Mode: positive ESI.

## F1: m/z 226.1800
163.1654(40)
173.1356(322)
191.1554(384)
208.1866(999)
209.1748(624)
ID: Composition C13H24NO2+; not identified further. A better scan would help confirm this. Some main peaks are unassigned, so the spectrum may be mixed. Retention 9.9 min.

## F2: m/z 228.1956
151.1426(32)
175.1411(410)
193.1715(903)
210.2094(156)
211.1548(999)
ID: Best ion formula, uncertain: C13H26NO2+. A better scan would help confirm this. Some main peaks are unassigned, so the spectrum may be mixed. Retention 9.8 min.

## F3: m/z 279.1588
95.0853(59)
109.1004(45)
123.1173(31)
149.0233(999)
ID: [M+H]+ of C16H22O4; a weak lead is Dibutyl phthalate, CCCCOC(=O)c1ccccc1C(=O)OCCCC or something close to it. Likely class: Benzene and substituted derivatives. Retention 9.8 min.
Annotated peaks: 95.0853 C7H11+ | 109.1004 C8H13+ | 149.0233 C8H5O3+
Chance of each structure for C16H22O4 [M+H]+: Dibutyl phthalate, CCCCOC(=O)c1ccccc1C(=O)OCCCC (52%) | Diisobutyl phthalate, CC(C)COC(=O)c1ccccc1C(=O)OCC(C)C (7%) | MEHP, CCCCC(CC)COC(=O)c1ccccc1C(=O)O (5%) | something else (36%)

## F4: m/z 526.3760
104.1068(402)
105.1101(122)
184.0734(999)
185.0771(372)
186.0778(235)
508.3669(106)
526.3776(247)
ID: Best ion formula, uncertain: C26H55NO7P+. What was isolated is the M+2 isotope of that ion. Retention 9.1 min.

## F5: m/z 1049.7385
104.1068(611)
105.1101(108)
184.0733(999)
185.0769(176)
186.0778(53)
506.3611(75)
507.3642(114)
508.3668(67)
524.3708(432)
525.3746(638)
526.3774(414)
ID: Composition C52H109N2O14P2+; not identified further. What was isolated is the M+2 isotope of that ion. Retention 9.2 min.

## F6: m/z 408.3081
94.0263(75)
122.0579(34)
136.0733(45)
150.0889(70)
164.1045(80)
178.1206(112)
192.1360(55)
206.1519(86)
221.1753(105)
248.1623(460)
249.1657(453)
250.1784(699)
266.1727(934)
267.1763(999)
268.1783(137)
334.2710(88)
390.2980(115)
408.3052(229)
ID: Best ion formula, uncertain: C22H43NNaO4+. This ion alone may not settle the call. Retention 9.9 min.
Annotated peaks: 94.0263 C3H5NNaO+ | 136.0733 C6H11NNaO+ | 150.0889 C7H13NNaO+ | 164.1045 C8H15NNaO+ | 178.1206 C9H17NNaO+ | 192.1360 C10H19NNaO+ | 206.1519 C11H21NNaO+ | 221.1753 C11H25O4+ | 248.1623 C13H23NNaO2+ | 250.1784 C13H25NNaO2+ | 266.1727 C13H25NNaO3+ | 334.2710 C19H37NNaO2+ loss of C3H6O2 | 390.2980 C22H41NNaO3+ loss of H2O | 408.3052 C22H43NNaO4+ (precursor)

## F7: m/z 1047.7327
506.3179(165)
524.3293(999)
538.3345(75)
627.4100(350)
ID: Composition C52H109N2O14P2+; not identified further. A better scan would help confirm this. Some main peaks are unassigned, so the spectrum may be mixed. Retention 9.2 min.

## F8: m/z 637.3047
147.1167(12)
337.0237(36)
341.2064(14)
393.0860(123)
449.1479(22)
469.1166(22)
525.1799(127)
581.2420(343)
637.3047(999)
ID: Tentatively CC(C)(C)c1ccc(OP2(=O)OCC3(CO2)COP(=O)(Oc2ccc(C(C)(C)C)cc2C(C)(C)C)OC3)c(C(C)(C)C)c1 (C33H50O8P2, [M+H]+). A better scan would help confirm this. Retention 9.8 min.
Annotated peaks: 337.0237 C11H15O8P2+ | 393.0860 C15H23O8P2+ | 449.1479 C19H31O8P2+ | 469.1166 C21H27O8P2+ | 525.1799 C25H35O8P2+ | 581.2420 C29H43O8P2+ loss of C4H8 | 637.3047 C33H51O8P2+ (precursor)
Chance of each structure for C33H50O8P2 [M+H]+: CC(C)(C)c1ccc(OP2(=O)OCC3(CO2)COP(=O)(Oc2ccc(C(C)(C)C)cc2C(C)(C)C)OC3)c(C(C)(C)C)c1 (59%) | something else (41%)

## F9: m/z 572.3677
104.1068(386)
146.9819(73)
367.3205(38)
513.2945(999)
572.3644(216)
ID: Ion C28H56NNaO7P+, likely [M+Na]+ of C28H56NO7P; structure open. Likely class: Glycerophospholipids. Retention 9.4 min.
Annotated peaks: 104.1068 C5H14NO+ | 146.9819 C2H5NaO4P+ | 513.2945 C25H47NaO7P+ loss of C3H9N | 572.3644 C28H56NNaO7P+ (precursor)

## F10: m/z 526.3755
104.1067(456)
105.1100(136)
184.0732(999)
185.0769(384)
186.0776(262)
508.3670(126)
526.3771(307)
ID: Best ion formula, uncertain: C26H55NO7P+. What was isolated is the M+2 isotope of that ion. Retention 9.3 min.

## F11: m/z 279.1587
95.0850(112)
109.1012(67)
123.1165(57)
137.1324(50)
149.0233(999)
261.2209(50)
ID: [M+H]+ of C16H22O4; a weak lead is Dibutyl phthalate, CCCCOC(=O)c1ccccc1C(=O)OCCCC or something close to it. Retention 9.6 min.
Annotated peaks: 95.0850 C7H11+ | 109.1012 C8H13+ | 123.1165 C9H15+ | 137.1324 C10H17+ | 149.0233 C8H5O3+
Chance of each structure for C16H22O4 [M+H]+: Dibutyl phthalate, CCCCOC(=O)c1ccccc1C(=O)OCCCC (51%) | Diisobutyl phthalate, CC(C)COC(=O)c1ccccc1C(=O)OCC(C)C (7%) | MEHP, CCCCC(CC)COC(=O)c1ccccc1C(=O)O (5%) | something else (37%)

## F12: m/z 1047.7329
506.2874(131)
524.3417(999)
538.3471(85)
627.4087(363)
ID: Composition C52H109N2O14P2+; not identified further. A better scan would help confirm this. Some main peaks are unassigned, so the spectrum may be mixed. Retention 9.3 min.

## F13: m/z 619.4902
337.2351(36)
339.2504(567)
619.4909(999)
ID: Best ion formula, uncertain: C36H68NaO6+. A better scan would help confirm this. Retention 9.1 min.
Annotated peaks: 337.2351 C18H34NaO4+ | 339.2504 C18H36NaO4+ | 619.4909 C36H68NaO6+ (precursor)

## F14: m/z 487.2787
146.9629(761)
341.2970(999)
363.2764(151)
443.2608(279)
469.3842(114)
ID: Best ion formula, uncertain: C23H45NaO7P+. A better scan would help confirm this. Retention 9.3 min.

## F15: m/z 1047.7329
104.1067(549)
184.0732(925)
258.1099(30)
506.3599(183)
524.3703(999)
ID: Composition C52H109N2O14P2+; not identified further. Likely class: Glycerophospholipids. Retention 9.3 min.
Annotated peaks: 104.1067 C5H14NO+ | 184.0732 C5H15NO4P+ | 506.3599 C26H53NO6P+

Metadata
Mass spectrometer: LTQ Velos ETD
Study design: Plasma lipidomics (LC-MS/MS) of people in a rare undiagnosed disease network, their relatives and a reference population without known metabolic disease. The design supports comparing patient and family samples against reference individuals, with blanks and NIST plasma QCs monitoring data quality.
Run type: pooled QC
Method: LC-MS/MS lipidomics positive mode
Study: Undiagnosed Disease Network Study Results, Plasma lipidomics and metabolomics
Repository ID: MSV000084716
